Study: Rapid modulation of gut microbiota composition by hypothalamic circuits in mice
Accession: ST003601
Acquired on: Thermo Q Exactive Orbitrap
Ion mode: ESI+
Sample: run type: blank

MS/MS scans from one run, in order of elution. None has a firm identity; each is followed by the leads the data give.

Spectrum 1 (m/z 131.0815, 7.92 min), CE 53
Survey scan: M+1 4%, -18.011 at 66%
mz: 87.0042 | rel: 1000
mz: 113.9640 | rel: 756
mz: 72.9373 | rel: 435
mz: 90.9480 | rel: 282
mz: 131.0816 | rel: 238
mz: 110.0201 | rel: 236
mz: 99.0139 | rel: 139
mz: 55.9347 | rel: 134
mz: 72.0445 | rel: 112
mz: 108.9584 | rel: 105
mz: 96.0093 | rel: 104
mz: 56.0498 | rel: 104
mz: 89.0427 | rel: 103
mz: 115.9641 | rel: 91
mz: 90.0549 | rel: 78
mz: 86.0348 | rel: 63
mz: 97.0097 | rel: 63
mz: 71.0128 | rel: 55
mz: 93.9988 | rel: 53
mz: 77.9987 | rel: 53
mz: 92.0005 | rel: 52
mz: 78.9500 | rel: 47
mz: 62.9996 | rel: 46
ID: Composition C5H11N2O2+; not identified further. Another ion of the same compound would help confirm this. Some main peaks are unassigned, so the spectrum may be mixed.

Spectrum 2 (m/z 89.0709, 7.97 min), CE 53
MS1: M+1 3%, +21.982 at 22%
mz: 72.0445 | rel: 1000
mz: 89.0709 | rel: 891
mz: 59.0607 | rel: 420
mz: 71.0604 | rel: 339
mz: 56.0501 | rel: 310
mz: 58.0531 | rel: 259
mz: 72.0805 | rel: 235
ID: Neutral losses: NH3 to 72.0445, H2O to 71.0604, CH2O to 59.0607. Formula candidates: C3H9N2O+ 0.93. The first would be C3H8N2O as [M+H]+. Under C3H9N2O+: fragments: 72.0445 C3H6NO+, 71.0604 C3H7N2+, 59.0607 C2H7N2+.

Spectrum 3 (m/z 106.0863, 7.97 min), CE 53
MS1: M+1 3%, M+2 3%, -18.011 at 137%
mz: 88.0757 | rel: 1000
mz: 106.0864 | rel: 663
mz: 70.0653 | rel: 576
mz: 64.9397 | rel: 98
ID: C4H12NO2+; most likely C4H11NO2 as [M+H]+. No structure assigned. (p = 0.86).
Fragment ions: 106.0864 C4H12NO2+ precursor; 88.0757 C4H10NO+ (loss of H2O); 70.0653 C4H8N+ (loss of 2 H2O)
Structure candidates for C4H11NO2 [M+H]+, most likely first: Diethanolamine, OCCNCCO, p=26%; 1-aminobutane-1,3-diol, CC(O)CC(N)O, p=10%; 1-(methylamino)propane-2,2-diol, CNCC(C)(O)O, p=8%; other, p=56%

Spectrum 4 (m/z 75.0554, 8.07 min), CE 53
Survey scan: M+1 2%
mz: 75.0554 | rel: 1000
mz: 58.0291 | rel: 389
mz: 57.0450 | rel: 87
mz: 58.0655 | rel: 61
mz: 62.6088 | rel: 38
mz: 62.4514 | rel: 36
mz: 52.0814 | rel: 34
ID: C2H7N2O+; most likely C2H6N2O as [M+H]+. No structure assigned. (p = 0.97).
Fragment ions: 75.0554 C2H7N2O+ precursor; 58.0291 C2H4NO+ (loss of NH3); 57.0450 C2H5N2+ (loss of H2O)
Structure candidates for C2H6N2O [M+H]+, most likely first: N'-hydroxyethanimidamide, CC(N)=NO, p=4%; Acethydrazide, CC(=O)NN, p=4%; Glycinamide, NCC(N)=O, p=4%; other, p=88%

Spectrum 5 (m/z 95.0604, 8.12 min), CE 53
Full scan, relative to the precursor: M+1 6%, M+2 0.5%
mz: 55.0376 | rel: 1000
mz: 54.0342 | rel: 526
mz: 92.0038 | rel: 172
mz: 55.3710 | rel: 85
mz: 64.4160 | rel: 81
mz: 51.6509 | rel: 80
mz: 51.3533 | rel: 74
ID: Composition C5H7N2+; not identified further. Some main peaks are unassigned, so the spectrum may be mixed.

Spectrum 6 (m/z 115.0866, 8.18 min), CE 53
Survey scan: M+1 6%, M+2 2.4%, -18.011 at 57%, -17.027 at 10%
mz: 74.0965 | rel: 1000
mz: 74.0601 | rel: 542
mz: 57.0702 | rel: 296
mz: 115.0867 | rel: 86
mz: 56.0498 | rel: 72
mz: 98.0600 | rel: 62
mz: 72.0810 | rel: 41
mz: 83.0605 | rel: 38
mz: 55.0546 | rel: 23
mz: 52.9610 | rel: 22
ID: Composition C5H11N2O+; not identified further. Some main peaks are unassigned, so the spectrum may be mixed.

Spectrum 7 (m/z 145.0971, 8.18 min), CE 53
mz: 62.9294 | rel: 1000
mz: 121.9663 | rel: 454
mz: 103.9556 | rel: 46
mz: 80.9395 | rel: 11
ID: Best ion formula, uncertain: C6H13N2O2+. Some main peaks are unassigned, so the spectrum may be mixed. The spectrum may be mixed.

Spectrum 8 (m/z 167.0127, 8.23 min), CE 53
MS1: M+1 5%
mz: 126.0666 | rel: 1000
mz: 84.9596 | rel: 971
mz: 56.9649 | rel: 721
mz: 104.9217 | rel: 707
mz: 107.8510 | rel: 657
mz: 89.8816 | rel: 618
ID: Likely inorganic or metal-containing ion. (p = 0.65)

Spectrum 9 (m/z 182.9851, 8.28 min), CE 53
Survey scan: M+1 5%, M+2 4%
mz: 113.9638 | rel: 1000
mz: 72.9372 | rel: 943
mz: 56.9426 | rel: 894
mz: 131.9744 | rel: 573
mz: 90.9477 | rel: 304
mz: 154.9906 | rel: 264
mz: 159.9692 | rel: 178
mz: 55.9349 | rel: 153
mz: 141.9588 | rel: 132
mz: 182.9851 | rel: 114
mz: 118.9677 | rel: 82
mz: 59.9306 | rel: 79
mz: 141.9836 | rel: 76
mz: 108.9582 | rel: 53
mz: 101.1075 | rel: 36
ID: Likely inorganic or metal-containing ion. (p = 0.80)

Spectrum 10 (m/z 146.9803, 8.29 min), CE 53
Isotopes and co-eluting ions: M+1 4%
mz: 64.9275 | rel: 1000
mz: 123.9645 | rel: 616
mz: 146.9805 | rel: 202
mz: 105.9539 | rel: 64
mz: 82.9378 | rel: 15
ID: Likely inorganic or metal-containing ion. (p = 0.80)

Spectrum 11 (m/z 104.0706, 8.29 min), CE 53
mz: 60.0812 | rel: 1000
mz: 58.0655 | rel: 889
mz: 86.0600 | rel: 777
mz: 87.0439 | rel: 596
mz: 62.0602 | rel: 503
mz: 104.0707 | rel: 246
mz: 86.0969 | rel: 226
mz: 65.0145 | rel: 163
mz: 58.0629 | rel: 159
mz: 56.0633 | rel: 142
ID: C4H10NO2+; most likely C4H9NO2 as [M+H]+. No structure assigned. (p = 0.90) The spectrum may be mixed.
Fragment ions: 104.0707 C4H10NO2+ precursor; 87.0439 C4H7O2+ (loss of NH3); 86.0600 C4H8NO+ (loss of H2O); 62.0602 C2H8NO+ (loss of C2H2O); 60.0812 C3H10N+ (loss of CO2); 58.0655 C3H8N+ (loss of CH2O2)
Structure candidates for C4H9NO2 [M+H]+, most likely first: gamma-Aminobutyric acid, NCCCC(=O)O, p=12%; HBA, CC(O)CC(N)=O, p=8%; 2-aminobutyric acid, CCC(N)C(=O)O, p=4%; other, p=76%

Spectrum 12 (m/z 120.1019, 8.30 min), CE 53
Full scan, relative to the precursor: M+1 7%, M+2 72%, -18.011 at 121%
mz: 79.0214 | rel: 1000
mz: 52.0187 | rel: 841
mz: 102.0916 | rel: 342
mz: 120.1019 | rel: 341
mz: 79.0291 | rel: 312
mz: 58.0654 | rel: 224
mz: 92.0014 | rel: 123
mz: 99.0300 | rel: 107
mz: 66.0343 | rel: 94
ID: C5H14NO2+; most likely C5H13NO2 as [M+H]+. No structure assigned.

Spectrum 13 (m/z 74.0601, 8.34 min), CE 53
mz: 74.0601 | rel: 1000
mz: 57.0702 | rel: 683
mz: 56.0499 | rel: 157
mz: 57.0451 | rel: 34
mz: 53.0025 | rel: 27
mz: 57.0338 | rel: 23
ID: C3H8NO+; most likely C3H7NO as [M+H]+. No structure assigned. The spectrum may be mixed.

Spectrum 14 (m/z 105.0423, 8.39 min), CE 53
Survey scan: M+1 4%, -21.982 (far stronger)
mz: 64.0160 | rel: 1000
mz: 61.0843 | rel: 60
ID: Composition C4H6N2Na+; not identified further. Another ion of the same compound would help confirm this. (p = 0.98).
Fragment ions: 64.0160 C2H3NNa+ (loss of C2H3N)

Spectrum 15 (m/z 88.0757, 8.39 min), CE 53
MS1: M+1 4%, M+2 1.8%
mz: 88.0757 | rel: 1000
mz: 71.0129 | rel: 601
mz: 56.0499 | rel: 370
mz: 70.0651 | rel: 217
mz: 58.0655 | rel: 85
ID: C4H10NO+; most likely C4H9NO as [M+H]+. No structure assigned. (p = 0.95).
Fragment ions: 88.0757 C4H10NO+ precursor; 70.0651 C4H8N+ (loss of H2O); 58.0655 C3H8N+ (loss of CH2O); 56.0499 C3H6N+ (loss of CH4O)
Structure candidates for C4H9NO [M+H]+, most likely first: 2-(1-Aziridinyl)ethanol, OCCN1CC1, p=23%; Morpholine, C1COCCN1, p=6%; butanal oxime, CCCC=NO, p=5%; N-butan-2-ylidenehydroxylamine, CCC(C)=NO, p=4%; 2-methylpropanal oxime, CC(C)C=NO, p=4%; other, p=58%
